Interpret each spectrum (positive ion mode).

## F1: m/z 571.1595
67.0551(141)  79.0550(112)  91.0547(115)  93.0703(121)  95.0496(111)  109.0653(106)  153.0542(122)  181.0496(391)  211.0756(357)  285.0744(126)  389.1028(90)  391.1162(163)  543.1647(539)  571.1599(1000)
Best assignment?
Precursor loses CO to 543.1647. Main product ions: 543.1647 C31H27O9+, 211.0756 C14H11O2+, 181.0496 C9H9O4+. Tentative composition C32H27O10+. (p = 0.61). CE 27.5.

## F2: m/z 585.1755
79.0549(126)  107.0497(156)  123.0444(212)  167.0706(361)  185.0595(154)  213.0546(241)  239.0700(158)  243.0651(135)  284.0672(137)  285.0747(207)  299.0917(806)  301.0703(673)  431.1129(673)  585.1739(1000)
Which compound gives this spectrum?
Fragments with one fitting formula: 167.0706 C9H11O3+, 123.0444 C7H7O2+, 107.0497 C7H7O+. No formula scored well. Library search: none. CE 27.5.

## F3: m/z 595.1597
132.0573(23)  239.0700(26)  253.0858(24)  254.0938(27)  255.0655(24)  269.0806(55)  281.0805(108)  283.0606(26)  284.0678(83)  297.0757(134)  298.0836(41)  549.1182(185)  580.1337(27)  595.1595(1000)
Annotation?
Precursor loses C2H6O to 549.1182. Ion C34H27O10+, likely [M+H]+ of C34H26O10; structure open. (p = 0.78). CE 27.5.
Possible structures for C34H26O10 [M+H]+ (probability): COc1ccc(-c2coc3cc(Oc4cc5occ(-c6ccc(OC)cc6O)c(=O)c5cc4OC)c(OC)cc3c2=O)cc1 (0.31); not listed (0.69)

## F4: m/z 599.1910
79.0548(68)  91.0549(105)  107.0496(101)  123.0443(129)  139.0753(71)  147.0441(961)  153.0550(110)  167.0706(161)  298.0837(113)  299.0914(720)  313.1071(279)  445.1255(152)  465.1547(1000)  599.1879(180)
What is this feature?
Fragments: 465.1547 C26H25O8+, 147.0441 C9H7O2+. Ion C34H31O10+, likely [M+H]+ of C34H30O10; structure open. (p = 0.78). CE 27.5.

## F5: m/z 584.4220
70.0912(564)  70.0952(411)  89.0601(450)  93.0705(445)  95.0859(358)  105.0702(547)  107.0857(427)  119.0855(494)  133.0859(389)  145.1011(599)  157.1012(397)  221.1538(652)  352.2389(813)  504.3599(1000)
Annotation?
Fragments with one fitting formula: 145.1011 C11H13+, 119.0855 C9H11+, 107.0857 C8H11+, 105.0702 C8H9+, 89.0601 C4H9O2+. Commonly read as 89.0601 (polyethylene glycol unit), though other structures fit. No formula scored well. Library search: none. CE 27.5.

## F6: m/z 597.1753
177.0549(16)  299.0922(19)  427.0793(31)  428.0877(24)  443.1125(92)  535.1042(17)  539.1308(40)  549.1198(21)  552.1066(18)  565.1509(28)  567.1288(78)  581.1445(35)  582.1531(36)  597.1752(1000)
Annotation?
Ion C34H29O10+, likely [M+H]+ of C34H28O10; structure open. Likely class: Diarylheptanoids. (p = 0.76). CE 27.5.

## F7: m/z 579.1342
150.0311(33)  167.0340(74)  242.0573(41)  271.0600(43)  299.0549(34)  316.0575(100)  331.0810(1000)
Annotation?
[M+H]+ of C26H26O15; a weak lead is tricin 7-(6-malonylglucoside), COc1cc(-c2cc(=O)c3c(O)cc(OC4OC(COC(=O)CC(=O)O)C(O)C(O)C4O)cc3o2)cc(OC)c1O or something close to it. (p = 0.69). CE 27.5.

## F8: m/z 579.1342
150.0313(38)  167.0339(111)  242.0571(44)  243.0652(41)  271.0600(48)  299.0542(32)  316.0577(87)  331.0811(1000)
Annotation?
Fragment formulas: 331.0811 C17H15O7+, 271.0600 C15H11O5+, 243.0652 C14H11O4+, 167.0339 C8H7O4+. [M+H]+ of C26H26O15; a weak lead is tricin 7-(6-malonylglucoside), COc1cc(-c2cc(=O)c3c(O)cc(OC4OC(COC(=O)CC(=O)O)C(O)C(O)C4O)cc3o2)cc(OC)c1O or something close to it. (p = 0.68). CE 27.5.

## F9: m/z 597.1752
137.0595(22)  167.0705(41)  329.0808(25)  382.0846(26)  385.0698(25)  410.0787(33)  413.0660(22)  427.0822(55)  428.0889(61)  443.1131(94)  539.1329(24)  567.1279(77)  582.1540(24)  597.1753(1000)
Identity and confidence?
Assigned ions: 567.1279 C32H23O10+, 443.1131 C26H19O7+, 427.0822 C25H15O7+. Ion C34H29O10+, likely [M+H]+ of C34H28O10; structure open. (p = 0.88). CE 27.5.

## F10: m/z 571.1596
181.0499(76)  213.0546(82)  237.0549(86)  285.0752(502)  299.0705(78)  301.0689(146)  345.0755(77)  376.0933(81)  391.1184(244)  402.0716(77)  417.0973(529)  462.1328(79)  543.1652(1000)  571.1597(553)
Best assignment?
Precursor loses CO to 543.1652. Tentative composition C32H27O10+. (p = 0.88). CE 27.5.

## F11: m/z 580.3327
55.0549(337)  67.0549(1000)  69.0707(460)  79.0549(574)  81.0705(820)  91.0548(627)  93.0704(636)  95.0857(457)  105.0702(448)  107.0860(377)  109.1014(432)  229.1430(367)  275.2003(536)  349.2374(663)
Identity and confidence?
Fragments with one fitting formula: 109.1014 C8H13+, 105.0702 C8H9+, 95.0857 C7H11+, 93.0704 C7H9+, 91.0548 C7H7+. Commonly read as 91.0548 (benzyl or tropylium), though other structures fit. No formula scored well. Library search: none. CE 27.5.

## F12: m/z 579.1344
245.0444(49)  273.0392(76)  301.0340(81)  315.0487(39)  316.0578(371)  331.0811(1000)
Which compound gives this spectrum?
[M+H]+ of C26H26O15; a weak lead is tricin 7-(6-malonylglucoside), COc1cc(-c2cc(=O)c3c(O)cc(OC4OC(COC(=O)CC(=O)O)C(O)C(O)C4O)cc3o2)cc(OC)c1O or something close to it. (p = 0.67). CE 27.5.

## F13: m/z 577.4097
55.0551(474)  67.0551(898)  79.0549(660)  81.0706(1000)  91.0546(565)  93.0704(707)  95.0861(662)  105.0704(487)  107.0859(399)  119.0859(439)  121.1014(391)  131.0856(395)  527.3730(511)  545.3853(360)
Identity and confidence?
Fragments: 81.0706 C6H9+, 67.0551 C5H7+. Ion C34H57O7+, likely [M+H]+ of C34H56O7; structure open. (p = 0.76). CE 27.5.

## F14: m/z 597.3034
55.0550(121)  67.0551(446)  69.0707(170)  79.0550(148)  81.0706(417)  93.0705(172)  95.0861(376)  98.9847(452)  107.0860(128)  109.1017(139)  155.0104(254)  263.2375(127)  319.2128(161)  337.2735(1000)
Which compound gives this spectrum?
A weak lead: LPI 18:2, C27H49O12P, [M+H]+. (p = 0.59). CE 27.5.

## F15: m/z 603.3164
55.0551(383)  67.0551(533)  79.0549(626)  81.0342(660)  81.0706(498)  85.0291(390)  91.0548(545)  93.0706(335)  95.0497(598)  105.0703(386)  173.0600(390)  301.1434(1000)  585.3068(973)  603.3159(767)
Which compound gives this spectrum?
Precursor loses H2O to 585.3068. Main product ions: 585.3068 C33H45O9+, 301.1434 C18H21O4+, 81.0342 C5H5O+, 79.0549 C6H7+. Tentative composition C33H47O10+. (p = 0.81). CE 27.5.

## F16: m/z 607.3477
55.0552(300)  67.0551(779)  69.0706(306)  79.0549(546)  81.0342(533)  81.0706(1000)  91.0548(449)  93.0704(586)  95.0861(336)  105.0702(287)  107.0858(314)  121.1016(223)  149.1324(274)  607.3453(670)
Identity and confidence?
Tentative composition C33H51O10+. (p = 0.78). CE 27.5.

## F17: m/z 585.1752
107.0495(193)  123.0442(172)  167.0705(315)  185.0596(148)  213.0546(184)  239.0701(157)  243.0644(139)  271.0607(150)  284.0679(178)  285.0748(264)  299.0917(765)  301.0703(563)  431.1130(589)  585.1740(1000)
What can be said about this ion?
Fragments with one fitting formula: 167.0705 C9H11O3+, 123.0442 C7H7O2+, 107.0495 C7H7O+. No formula scored well. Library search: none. CE 27.5.

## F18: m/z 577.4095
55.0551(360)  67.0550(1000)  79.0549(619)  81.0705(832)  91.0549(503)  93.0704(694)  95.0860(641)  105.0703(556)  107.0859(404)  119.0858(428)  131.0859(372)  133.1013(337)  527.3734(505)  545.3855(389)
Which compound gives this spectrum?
Ion C34H57O7+, likely [M+H]+ of C34H56O7; structure open. (p = 0.76). CE 27.5.

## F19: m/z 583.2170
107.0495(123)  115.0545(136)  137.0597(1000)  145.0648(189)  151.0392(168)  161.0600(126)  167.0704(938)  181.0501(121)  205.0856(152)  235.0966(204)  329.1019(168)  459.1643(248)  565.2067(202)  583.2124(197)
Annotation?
Precursor loses H2O to 565.2067. Ion C31H35O11+, likely [M+H]+ of C31H34O11; structure open. (p = 0.87). CE 27.5.

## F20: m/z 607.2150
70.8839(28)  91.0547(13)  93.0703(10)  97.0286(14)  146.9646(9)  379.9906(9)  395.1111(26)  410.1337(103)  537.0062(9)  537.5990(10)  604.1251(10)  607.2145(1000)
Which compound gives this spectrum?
Tentative composition C31H36NaO11+. (p = 0.74). CE 27.5.
Possible structures for C31H36O11 [M+Na]+ (probability): buddlenol B, COc1cc(C(O)C(CO)Oc2c(OC)cc(C3Oc4c(OC)cc(C=CCO)cc4C3CO)cc2OC)ccc1O (0.27); Hedyotol C, COc1cc(C(O)C(CO)Oc2c(OC)cc(C3OCC4C(c5ccc(O)c(OC)c5)OCC34)cc2OC)ccc1O (0.15); Ficusesquilignan A, COc1cc(C(O)C(CO)Oc2ccc(C3OCC4C(c5cc(OC)c(O)c(OC)c5)OCC34)cc2OC)ccc1O (0.09); COc1cc(C2OCC3C(c4cc(OC)c(OC(CO)C(O)c5cccc(O)c5OC)c(OC)c4)OCC23)ccc1O (0.06); COc1ccc(C2OCC3C(c4cc(OC)c(OC(CO)C(O)c5ccc(O)c(OC)c5)c(OC)c4)OCC23)cc1O (0.04); not listed (0.39)

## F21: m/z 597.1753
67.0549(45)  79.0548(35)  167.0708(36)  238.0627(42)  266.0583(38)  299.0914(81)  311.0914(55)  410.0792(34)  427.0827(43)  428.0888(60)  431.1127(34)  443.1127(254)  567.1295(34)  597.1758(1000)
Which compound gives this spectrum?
Tentative composition C34H29O10+. (p = 0.80). CE 27.5.

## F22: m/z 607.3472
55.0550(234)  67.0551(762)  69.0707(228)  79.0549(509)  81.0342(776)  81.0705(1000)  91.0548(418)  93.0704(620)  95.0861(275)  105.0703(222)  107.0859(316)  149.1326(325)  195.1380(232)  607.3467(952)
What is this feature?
Tentative composition C33H51O10+. (p = 0.78). CE 27.5.

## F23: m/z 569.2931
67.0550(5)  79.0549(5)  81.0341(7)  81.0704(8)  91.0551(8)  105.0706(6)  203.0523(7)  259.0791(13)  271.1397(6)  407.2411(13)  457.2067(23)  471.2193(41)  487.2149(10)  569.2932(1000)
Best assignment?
Precursor loses C6H10O5 to 407.2411. Fragments with one fitting formula: 81.0704 C6H9+. No formula scored well. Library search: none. CE 27.5.

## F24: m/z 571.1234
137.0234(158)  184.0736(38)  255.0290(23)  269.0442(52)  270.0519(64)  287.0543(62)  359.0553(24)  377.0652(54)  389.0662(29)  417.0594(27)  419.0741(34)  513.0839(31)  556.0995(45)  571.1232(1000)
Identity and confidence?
Tentative composition C31H23O11+. (p = 0.83). CE 27.5.

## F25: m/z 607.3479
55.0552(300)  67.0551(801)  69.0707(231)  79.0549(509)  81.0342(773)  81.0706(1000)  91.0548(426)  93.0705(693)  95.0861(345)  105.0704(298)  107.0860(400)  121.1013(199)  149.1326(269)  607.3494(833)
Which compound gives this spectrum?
Assigned ions: 81.0706 C6H9+, 67.0551 C5H7+. Tentative composition C33H51O10+. (p = 0.78). CE 27.5.

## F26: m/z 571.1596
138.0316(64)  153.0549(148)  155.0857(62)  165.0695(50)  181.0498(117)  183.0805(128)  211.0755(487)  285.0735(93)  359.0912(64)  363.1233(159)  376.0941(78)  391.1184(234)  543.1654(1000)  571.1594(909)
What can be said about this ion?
Precursor loses CO to 543.1654. Fragments with one fitting formula: 155.0857 C12H11+, 153.0549 C8H9O3+. No formula scored well. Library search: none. CE 27.5.

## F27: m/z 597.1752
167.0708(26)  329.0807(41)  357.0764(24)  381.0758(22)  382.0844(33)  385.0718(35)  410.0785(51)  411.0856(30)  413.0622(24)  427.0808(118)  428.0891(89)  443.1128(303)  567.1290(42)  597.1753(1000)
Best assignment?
Ion C34H29O10+, likely [M+H]+ of C34H28O10; structure open. (p = 0.89). CE 27.5.

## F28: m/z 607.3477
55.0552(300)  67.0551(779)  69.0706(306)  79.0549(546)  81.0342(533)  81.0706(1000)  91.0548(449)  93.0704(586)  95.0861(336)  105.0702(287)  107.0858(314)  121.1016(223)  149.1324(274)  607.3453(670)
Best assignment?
Fragment formulas: 81.0706 C6H9+, 67.0551 C5H7+. Tentative composition C33H51O10+. (p = 0.78). CE 27.5.

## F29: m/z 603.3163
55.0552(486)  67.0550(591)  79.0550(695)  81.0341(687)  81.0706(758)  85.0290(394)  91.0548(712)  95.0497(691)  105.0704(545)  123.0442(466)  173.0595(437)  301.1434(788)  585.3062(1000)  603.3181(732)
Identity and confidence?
Precursor loses H2O to 585.3062. Fragments: 585.3062 C33H45O9+, 301.1434 C18H21O4+. Tentative composition C33H47O10+. (p = 0.81). CE 27.5.

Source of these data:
Source given for the study: Indigofera bungeana
Acquired on: Q Exactive
Dataset: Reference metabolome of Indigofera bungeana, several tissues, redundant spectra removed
